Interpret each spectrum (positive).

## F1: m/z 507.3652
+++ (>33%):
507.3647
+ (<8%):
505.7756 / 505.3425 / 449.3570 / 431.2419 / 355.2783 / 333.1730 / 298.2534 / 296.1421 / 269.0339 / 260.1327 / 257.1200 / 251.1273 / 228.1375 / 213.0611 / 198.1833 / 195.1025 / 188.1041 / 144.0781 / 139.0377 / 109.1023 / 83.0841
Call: Ion formula probably C28H52NaO6+. A better scan would help confirm this. Retention time: 585 s.

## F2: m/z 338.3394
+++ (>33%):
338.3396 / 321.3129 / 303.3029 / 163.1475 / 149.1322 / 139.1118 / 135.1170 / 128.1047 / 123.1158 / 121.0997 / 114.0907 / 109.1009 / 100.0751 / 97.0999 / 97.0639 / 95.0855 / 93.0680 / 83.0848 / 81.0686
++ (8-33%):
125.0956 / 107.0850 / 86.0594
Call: Ion C22H44NO+, likely [M+H]+ of C22H43NO; structure open. Retention time: 600 s.
Peak assignments: 338.3396 precursor; 321.3129 C22H41O+ (NH3 lost); 303.3029 C22H39+ (H2O + NH3 lost); 163.1475 C12H19+; 149.1322 C11H17+; 139.1118 C9H15O+; 135.1170 C10H15+; 125.0956 C8H13O+; 123.1158 C9H15+; 121.0997 C9H13+; 114.0907 C6H12NO+; 109.1009 C8H13+; 107.0850 C8H11+; 100.0751 C5H10NO+; 97.0999 C7H13+; 97.0639 C6H9O+; 95.0855 C7H11+; 86.0594 C4H8NO+; 83.0848 C6H11+; 81.0686 C6H9+

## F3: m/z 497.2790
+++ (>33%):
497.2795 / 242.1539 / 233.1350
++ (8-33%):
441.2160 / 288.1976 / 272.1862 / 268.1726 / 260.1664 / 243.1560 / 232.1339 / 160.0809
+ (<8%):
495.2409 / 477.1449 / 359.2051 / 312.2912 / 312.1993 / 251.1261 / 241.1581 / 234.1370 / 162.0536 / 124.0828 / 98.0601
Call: Tentatively Cc1c(C)c(S(=O)(=O)NC(N)=NCCCC(N)C(=O)OC(C)(C)C)c(C)c2c1OC(C)(C)CC2 (C24H40N4O5S, [M+H]+). A better scan would help confirm this. Retention time: 612 s.
Ranked candidates for C24H40N4O5S [M+H]+: 0.57 Cc1c(C)c(S(=O)(=O)NC(N)=NCCCC(N)C(=O)OC(C)(C)C)c(C)c2c1OC(C)(C)CC2; 0.43 something else
Peak assignments: 497.2795 precursor; 441.2160 C20H33N4O5S+ (C4H8 lost); 359.2051 C19H27N4O3+; 312.1993 C17H30NO2S+; 288.1976 C15H30NO2S+; 272.1862 C14H26NO4+; 268.1726 C15H26NOS+; 260.1664 C13H26NO2S+; 251.1261 C14H19O4+; 242.1539 C16H20NO+; 241.1581 C17H21O+; 233.1350 C15H21S+; 162.0536 C9H8NO2+; 98.0601 C5H8NO+

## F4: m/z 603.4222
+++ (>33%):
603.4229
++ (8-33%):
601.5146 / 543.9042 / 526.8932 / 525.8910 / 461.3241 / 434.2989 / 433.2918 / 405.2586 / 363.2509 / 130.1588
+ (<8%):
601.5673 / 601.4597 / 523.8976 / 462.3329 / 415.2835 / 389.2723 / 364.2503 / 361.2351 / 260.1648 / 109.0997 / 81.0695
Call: Ion formula probably C36H59O7+. A better scan would help confirm this. Retention time: 613 s.

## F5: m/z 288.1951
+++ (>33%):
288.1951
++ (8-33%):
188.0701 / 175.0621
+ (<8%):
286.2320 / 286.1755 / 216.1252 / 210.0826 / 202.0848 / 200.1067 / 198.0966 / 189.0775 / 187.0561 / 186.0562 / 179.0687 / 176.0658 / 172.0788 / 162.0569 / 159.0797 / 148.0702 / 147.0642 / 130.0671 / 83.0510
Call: The ion is C18H26NO2+. A better scan would help confirm this. Retention time: 617 s.
Peak assignments: 288.1951 precursor; 202.0848 C12H12NO2+ (C6H14 lost); 200.1067 C13H14NO+ (C5H12O lost); 188.0701 C11H10NO2+; 175.0621 C10H9NO2+•; 159.0797 C11H11O+

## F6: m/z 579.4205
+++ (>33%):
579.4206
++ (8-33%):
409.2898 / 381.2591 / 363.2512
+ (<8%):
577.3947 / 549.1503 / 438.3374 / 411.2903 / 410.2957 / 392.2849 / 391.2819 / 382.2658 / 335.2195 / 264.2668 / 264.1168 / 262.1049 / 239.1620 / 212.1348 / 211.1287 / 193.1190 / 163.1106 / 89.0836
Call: Formula: undetermined. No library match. Retention time: 618 s.

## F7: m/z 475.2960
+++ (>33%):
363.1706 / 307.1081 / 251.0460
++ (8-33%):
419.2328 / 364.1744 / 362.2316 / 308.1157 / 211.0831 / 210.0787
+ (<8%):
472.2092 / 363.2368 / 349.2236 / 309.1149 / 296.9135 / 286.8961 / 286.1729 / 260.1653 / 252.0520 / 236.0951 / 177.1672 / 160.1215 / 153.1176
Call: Tentatively bis(2,4-ditert-butylphenyl) hydrogen phosphate, CC(C)(C)c1ccc(OP(=O)(O)Oc2ccc(C(C)(C)C)cc2C(C)(C)C)c(C(C)(C)C)c1 (C28H43O4P, [M+H]+). Likely class: Organic phosphoric acids and derivatives. Retention time: 619 s.
Ranked candidates for C28H43O4P [M+H]+: 0.68 bis(2,4-ditert-butylphenyl) hydrogen phosphate, CC(C)(C)c1ccc(OP(=O)(O)Oc2ccc(C(C)(C)C)cc2C(C)(C)C)c(C(C)(C)C)c1; 0.32 something else
Peak assignments: 419.2328 C24H36O4P+ (C4H8 lost); 363.1706 C20H28O4P+; 308.1157 C16H21O4P+•; 307.1081 C16H20O4P+; 251.0460 C12H12O4P+

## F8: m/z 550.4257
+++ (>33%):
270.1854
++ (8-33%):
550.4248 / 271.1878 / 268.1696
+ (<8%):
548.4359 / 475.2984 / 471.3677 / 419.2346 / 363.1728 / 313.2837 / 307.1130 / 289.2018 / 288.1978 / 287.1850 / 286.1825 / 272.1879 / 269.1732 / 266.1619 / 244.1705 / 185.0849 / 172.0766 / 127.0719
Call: Ion formula probably C36H56NO3+. Retention time: 621 s.
Ranked candidates for C36H55NO3 [M+H]+: 0.11 CCCCCC=CCC=CCCCCCCCC(=O)OCCCCCCCCCc1cc(=O)c2ccccc2[nH]1 (in silico); 0.89 something else
Peak assignments: 550.4248 precursor; 270.1854 C18H24NO+; 268.1696 C18H22NO+

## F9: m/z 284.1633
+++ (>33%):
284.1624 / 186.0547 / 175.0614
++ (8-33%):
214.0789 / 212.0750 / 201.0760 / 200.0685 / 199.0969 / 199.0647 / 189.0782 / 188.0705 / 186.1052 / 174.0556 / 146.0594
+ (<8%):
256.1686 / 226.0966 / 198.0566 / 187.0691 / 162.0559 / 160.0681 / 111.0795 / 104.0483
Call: Ion formula probably C18H22NO2+. A better scan would help confirm this. Retention time: 624 s.
Peak assignments: 284.1624 precursor; 256.1686 C17H22NO+ (CO lost); 189.0782 C11H11NO2+•; 188.0705 C11H10NO2+ (C7H12 lost); 186.0547 C11H8NO2+ (C7H14 lost); 175.0614 C10H9NO2+•; 146.0594 C9H8NO+; 111.0795 C7H11O+; 104.0483 C7H6N+

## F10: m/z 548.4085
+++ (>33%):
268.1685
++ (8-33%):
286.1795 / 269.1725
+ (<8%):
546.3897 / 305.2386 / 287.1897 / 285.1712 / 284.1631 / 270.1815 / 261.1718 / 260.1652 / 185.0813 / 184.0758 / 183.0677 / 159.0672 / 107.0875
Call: Ion formula probably C36H54NO3+. Retention time: 625 s.
Peak assignments: 286.1795 C18H24NO2+; 284.1631 C18H22NO2+; 268.1685 C18H22NO+

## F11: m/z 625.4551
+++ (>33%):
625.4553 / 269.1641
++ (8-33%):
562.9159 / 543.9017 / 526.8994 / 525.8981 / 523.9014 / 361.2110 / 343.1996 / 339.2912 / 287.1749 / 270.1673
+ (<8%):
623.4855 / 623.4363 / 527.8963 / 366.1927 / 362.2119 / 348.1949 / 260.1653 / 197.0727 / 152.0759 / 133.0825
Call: Formula: undetermined. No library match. Retention time: 625 s.

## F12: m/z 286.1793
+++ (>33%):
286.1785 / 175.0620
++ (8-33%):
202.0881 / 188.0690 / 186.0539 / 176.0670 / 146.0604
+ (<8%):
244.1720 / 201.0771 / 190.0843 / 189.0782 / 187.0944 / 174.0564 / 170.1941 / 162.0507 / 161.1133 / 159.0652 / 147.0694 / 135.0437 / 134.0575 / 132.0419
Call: Ion C18H24NO2+, likely [M+H]+ of C18H23NO2; structure open. A better scan would help confirm this. Retention time: 631 s.
Ranked candidates for C18H23NO2 [M+H]+: 0.26 1-hydroxy-2-(non-1-en-1-yl)quinolin-4-one, CCCCCCCC=Cc1cc(=O)c2ccccc2n1O; 0.10 CCCCCCCC=Cc1[nH]c2ccccc2c(=O)c1O (in silico); 0.64 something else
Peak assignments: 286.1785 precursor; 188.0690 C11H10NO2+ (C7H14 lost); 186.0539 C11H8NO2+; 175.0620 C10H9NO2+•; 146.0604 C9H8NO+; 135.0437 C8H7O2+

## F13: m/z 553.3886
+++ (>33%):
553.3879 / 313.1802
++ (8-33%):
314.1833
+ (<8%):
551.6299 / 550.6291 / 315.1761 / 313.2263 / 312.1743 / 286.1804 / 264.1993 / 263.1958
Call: Ion C30H58NaO5S+, likely [M+Na]+ of C30H58O5S; structure open. Retention time: 642 s.
Ranked candidates for C30H58O5S [M+Na]+: 0.37 Didodecyl 3,3'-sulphinylbispropionate, CCCCCCCCCCCCOC(=O)CC[S+]([O-])CCC(=O)OCCCCCCCCCCCC; 0.63 something else
Peak assignments: 553.3879 precursor; 263.1958 C15H28NaO2+

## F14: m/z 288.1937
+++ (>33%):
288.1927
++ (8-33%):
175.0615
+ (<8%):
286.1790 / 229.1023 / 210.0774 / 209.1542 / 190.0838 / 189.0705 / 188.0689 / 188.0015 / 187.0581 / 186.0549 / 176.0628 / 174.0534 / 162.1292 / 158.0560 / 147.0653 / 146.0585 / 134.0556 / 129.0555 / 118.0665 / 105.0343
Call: The ion is C18H26NO2+. A better scan would help confirm this. Retention time: 654 s.
Peak assignments: 288.1927 precursor; 209.1542 C13H21O2+ (C5H5N lost); 188.0689 C11H10NO2+; 175.0615 C10H9NO2+•; 174.0534 C10H8NO2+; 146.0585 C9H8NO+

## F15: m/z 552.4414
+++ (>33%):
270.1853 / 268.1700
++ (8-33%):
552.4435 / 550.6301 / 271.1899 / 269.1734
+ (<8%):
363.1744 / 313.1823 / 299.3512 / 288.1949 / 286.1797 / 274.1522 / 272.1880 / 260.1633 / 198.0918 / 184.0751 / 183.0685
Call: Ion formula probably C36H58NO3+. Retention time: 659 s.
Peak assignments: 552.4435 precursor; 270.1853 C18H24NO+; 268.1700 C18H22NO+

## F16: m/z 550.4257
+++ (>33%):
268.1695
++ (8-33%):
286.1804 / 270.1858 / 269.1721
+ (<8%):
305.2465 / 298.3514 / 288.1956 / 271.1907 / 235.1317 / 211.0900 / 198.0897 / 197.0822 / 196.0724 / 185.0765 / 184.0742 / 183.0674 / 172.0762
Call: Ion formula probably C36H56NO3+. Retention time: 661 s.
Peak assignments: 286.1804 C18H24NO2+; 270.1858 C18H24NO+; 268.1695 C18H22NO+; 184.0742 C12H10NO+

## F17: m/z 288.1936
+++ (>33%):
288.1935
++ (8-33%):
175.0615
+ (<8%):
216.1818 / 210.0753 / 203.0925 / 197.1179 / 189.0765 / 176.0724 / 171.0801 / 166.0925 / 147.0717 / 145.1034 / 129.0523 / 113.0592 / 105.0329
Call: The ion is C18H26NO2+. A better scan would help confirm this. Retention time: 678 s.
Peak assignments: 288.1935 precursor; 203.0925 C12H13NO2+•; 197.1179 C14H15N+•; 189.0765 C11H11NO2+•; 175.0615 C10H9NO2+•; 171.0801 C12H11O+; 113.0592 C6H9O2+; 105.0329 C7H5O+

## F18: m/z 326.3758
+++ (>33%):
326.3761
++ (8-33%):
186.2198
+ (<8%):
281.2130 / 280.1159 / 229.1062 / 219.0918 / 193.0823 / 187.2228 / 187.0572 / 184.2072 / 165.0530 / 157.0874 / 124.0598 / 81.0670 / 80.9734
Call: Ion C22H48N+, likely [M]+ of C22H48N; structure open. Likely class: Organonitrogen compounds. Retention time: 679 s.
Ranked candidates for C22H48N [M]+: 0.30 Didecyl-dimethylammonium, CCCCCCCCCC[N+](C)(C)CCCCCCCCCC; 0.70 something else
Peak assignments: 326.3761 precursor; 186.2198 C12H28N+

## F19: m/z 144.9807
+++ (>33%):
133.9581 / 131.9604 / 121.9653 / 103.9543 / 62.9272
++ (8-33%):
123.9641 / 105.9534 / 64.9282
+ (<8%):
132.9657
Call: Reads as inorganic or metal-containing ion. Retention time: 688 s.

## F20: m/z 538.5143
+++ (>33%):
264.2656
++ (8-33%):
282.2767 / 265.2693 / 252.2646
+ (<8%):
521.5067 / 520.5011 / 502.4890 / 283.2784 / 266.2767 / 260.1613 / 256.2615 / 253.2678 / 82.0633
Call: The ion is C34H68NO3+. A better scan would help confirm this. Much of the strong signal is not assigned to this ion. Retention time: 727 s.

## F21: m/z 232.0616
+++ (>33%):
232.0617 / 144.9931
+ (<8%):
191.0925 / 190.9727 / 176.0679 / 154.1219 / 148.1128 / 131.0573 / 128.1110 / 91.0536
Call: Likely 3[N-Morpholino]propane sulfonic acid, O=S(=O)(O)CCCN1CCOCC1 (C7H15NO4S, [M+Na]+). A better scan would help confirm this. Retention time: 754 s.
Ranked candidates for C7H15NO4S [M+Na]+: 0.85 3[N-Morpholino]propane sulfonic acid, O=S(=O)(O)CCCN1CCOCC1; 0.15 something else
Peak assignments: 232.0617 precursor; 144.9931 C3H6NaO3S+ (C4H9NO lost); 91.0536 C7H7+

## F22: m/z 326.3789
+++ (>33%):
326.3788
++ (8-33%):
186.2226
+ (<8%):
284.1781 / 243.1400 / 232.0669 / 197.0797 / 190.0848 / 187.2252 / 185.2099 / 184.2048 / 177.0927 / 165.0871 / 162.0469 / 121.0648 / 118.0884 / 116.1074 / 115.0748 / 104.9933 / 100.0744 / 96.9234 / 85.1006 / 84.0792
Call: Ion formula probably C22H48N+. Retention time: 755 s.

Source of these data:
Source: Pseudomonas aeruginosa
Acquired on: impact
Sample: setting: static 24-well plate, 37 C; porcine gastric mucin % w/v: 1; time: 72 h; strain: PAO1; medium: ASMDM artificial sputum medium
Study: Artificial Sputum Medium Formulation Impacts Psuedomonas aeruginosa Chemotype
